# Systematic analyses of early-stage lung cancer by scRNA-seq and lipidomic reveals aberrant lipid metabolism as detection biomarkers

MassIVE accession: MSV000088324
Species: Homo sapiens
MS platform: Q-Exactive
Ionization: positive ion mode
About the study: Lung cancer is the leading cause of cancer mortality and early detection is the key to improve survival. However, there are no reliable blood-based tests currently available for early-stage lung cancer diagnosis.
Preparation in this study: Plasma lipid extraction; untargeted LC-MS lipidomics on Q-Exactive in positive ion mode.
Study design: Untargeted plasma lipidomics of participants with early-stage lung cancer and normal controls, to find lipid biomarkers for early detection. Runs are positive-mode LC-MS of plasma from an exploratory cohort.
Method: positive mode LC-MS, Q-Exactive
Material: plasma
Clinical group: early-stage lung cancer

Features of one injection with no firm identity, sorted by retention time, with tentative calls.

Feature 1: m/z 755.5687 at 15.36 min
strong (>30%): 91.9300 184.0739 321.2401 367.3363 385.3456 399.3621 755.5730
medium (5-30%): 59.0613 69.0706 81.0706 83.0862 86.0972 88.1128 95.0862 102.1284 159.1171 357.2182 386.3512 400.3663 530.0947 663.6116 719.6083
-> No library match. Tentative formulas, best first: C42H80N2O7P+ (score 0.09, explains 89%). Low-mass fragments fit 159.1171 C12H15+, 95.0862 C7H11+, 88.1128 C5H14N+, 83.0862 C6H11+, 59.0613 C2H7N2+.

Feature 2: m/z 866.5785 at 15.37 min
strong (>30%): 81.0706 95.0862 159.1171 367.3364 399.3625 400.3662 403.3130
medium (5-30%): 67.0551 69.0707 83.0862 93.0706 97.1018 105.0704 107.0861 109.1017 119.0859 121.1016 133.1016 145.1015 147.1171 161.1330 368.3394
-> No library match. No confident formula. Low-mass fragments fit 109.1017 C8H13+, 105.0704 C8H9+, 95.0862 C7H11+, 81.0706 C6H9+, 67.0551 C5H7+.

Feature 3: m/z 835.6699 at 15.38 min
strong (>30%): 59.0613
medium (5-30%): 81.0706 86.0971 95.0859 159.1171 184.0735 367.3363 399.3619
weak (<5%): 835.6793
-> Probably SM 42:2;O2, C47H93N2O6P, as [M+Na]+. Another ion of the same compound would help confirm this.

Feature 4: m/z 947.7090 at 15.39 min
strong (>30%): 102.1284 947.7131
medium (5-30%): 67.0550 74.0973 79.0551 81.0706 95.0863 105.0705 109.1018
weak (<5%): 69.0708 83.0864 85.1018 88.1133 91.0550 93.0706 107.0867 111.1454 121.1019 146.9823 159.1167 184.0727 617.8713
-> The ion is C61H96NaO6+. Class: Glycerolipids. Another ion of the same compound would help confirm this.

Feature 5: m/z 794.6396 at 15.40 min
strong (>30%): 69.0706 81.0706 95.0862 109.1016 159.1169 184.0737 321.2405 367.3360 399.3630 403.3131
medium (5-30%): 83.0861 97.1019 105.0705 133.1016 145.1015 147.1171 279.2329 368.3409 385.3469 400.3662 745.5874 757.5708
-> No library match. No confident formula. Low-mass fragments fit 109.1016 C8H13+, 95.0862 C7H11+, 83.0861 C6H11+, 81.0706 C6H9+, 69.0706 C5H9+.

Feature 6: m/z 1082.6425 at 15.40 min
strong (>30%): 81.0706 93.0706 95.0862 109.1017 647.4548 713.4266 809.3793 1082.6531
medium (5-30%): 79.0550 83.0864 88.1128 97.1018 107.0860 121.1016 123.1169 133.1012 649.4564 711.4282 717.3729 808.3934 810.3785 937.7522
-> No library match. No confident formula. Low-mass fragments fit 109.1017 C8H13+, 95.0862 C7H11+, 93.0706 C7H9+, 83.0864 C6H11+, 81.0706 C6H9+.

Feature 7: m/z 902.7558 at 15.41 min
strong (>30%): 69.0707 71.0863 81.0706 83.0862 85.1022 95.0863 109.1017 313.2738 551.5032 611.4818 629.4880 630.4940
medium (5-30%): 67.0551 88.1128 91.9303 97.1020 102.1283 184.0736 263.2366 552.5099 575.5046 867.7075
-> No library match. No confident formula. Low-mass fragments fit 95.0863 C7H11+, 83.0862 C6H11+, 81.0706 C6H9+, 71.0863 C5H11+, 69.0707 C5H9+.

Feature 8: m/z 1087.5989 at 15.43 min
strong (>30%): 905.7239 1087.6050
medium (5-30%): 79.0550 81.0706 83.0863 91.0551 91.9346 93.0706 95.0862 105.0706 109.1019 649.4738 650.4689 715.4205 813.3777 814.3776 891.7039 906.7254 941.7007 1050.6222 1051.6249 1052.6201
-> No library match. No confident formula. Precursor loses HCl to 1051.6249. Low-mass fragments fit 109.1019 C8H13+, 95.0862 C7H11+, 93.0706 C7H9+, 83.0863 C6H11+, 81.0706 C6H9+.

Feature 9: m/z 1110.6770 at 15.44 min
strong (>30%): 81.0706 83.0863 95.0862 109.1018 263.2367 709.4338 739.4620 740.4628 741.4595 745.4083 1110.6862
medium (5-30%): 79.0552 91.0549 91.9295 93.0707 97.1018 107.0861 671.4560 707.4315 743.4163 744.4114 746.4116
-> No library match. No confident formula. Low-mass fragments fit 109.1018 C8H13+, 95.0862 C7H11+, 93.0707 C7H9+, 83.0863 C6H11+, 81.0706 C6H9+.

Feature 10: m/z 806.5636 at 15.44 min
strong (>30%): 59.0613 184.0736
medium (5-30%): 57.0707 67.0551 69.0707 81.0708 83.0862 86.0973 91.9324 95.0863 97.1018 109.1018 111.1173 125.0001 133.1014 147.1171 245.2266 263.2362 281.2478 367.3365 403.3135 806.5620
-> Ion formula probably C46H81NO8P+. This scan alone may not settle the call.

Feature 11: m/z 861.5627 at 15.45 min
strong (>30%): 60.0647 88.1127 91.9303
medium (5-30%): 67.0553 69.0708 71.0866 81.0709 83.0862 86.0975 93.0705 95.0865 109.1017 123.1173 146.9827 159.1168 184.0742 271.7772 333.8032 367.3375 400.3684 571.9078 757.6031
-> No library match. No confident formula. Low-mass fragments fit 95.0865 C7H11+, 88.1127 C5H14N+, 81.0709 C6H9+, 71.0866 C5H11+, 69.0708 C5H9+.

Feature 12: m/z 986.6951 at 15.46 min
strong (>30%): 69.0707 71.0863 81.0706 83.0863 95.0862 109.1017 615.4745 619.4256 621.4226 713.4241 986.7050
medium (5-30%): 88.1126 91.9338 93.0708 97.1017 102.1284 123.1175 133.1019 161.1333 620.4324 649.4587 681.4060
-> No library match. No confident formula. Low-mass fragments fit 109.1017 C8H13+, 95.0862 C7H11+, 83.0863 C6H11+, 81.0706 C6H9+, 69.0707 C5H9+.

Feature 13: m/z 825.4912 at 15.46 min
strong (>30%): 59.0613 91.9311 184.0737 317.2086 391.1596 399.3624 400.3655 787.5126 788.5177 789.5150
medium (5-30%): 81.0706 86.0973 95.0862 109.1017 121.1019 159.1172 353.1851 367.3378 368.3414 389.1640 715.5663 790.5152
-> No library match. No confident formula. Precursor loses HCl to 789.5150. Low-mass fragments fit 159.1172 C12H15+, 95.0862 C7H11+, 86.0973 C5H12N+, 81.0706 C6H9+, 59.0613 C2H7N2+.

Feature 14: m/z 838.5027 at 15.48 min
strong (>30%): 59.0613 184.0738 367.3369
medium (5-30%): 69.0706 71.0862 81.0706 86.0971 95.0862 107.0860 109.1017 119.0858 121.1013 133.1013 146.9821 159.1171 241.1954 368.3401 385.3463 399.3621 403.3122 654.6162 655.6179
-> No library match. No confident formula. Low-mass fragments fit 109.1017 C8H13+, 95.0862 C7H11+, 86.0971 C5H12N+, 81.0706 C6H9+, 59.0613 C2H7N2+.

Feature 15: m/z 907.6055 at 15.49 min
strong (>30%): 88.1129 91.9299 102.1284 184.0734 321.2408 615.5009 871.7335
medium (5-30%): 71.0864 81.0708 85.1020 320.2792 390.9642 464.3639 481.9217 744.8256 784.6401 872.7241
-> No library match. No confident formula. Low-mass fragments fit 102.1284 C6H16N+, 88.1129 C5H14N+, 85.1020 C6H13+, 81.0708 C6H9+, 71.0864 C5H11+.

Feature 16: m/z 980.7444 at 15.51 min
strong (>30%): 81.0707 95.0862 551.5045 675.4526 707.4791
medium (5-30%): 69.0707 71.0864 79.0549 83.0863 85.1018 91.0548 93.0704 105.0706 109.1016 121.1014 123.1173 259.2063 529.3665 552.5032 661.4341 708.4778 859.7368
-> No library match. No confident formula. Low-mass fragments fit 109.1016 C8H13+, 95.0862 C7H11+, 85.1018 C6H13+, 81.0707 C6H9+, 71.0864 C5H11+.

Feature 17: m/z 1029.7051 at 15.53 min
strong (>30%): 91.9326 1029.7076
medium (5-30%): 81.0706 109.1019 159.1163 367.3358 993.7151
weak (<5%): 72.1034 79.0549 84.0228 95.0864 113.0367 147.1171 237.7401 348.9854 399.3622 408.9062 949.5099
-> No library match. No confident formula. Low-mass fragments fit 147.1171 C11H15+, 109.1019 C8H13+, 95.0864 C7H11+, 81.0706 C6H9+, 79.0549 C6H7+.

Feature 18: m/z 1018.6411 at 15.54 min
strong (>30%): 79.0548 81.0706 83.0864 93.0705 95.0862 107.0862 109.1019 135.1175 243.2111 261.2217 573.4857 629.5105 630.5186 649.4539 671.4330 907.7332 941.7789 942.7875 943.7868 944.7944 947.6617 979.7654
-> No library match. No confident formula. Low-mass fragments fit 109.1019 C8H13+, 95.0862 C7H11+, 93.0705 C7H9+, 81.0706 C6H9+, 79.0548 C6H7+.

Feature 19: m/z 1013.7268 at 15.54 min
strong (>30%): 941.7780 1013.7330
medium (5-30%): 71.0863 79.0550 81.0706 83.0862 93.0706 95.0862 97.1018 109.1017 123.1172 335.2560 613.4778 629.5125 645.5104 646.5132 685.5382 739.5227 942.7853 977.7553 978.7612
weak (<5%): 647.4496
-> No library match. No confident formula. Precursor loses HCl to 977.7553. Low-mass fragments fit 109.1017 C8H13+, 97.1018 C7H13+, 95.0862 C7H11+, 83.0862 C6H11+, 81.0706 C6H9+.

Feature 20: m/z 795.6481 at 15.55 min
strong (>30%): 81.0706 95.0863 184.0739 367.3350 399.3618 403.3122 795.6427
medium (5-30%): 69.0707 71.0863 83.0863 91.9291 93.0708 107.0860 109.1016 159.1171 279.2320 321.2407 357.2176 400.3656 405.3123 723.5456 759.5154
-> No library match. No confident formula. Low-mass fragments fit 109.1016 C8H13+, 95.0863 C7H11+, 83.0863 C6H11+, 81.0706 C6H9+, 69.0707 C5H9+.

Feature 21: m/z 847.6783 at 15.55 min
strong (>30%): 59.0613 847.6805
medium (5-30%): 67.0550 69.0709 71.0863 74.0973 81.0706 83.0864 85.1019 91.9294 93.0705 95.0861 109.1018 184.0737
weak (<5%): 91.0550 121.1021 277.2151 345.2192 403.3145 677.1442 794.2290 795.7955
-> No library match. No confident formula. Low-mass fragments fit 95.0861 C7H11+, 93.0705 C7H9+, 81.0706 C6H9+, 74.0973 C4H12N+, 59.0613 C2H7N2+.

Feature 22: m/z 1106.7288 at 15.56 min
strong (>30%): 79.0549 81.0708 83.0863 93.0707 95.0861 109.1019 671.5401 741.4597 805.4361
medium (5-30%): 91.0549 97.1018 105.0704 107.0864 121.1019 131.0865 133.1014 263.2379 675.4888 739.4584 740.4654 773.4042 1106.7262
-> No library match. No confident formula. Low-mass fragments fit 109.1019 C8H13+, 95.0861 C7H11+, 93.0707 C7H9+, 83.0863 C6H11+, 81.0708 C6H9+.
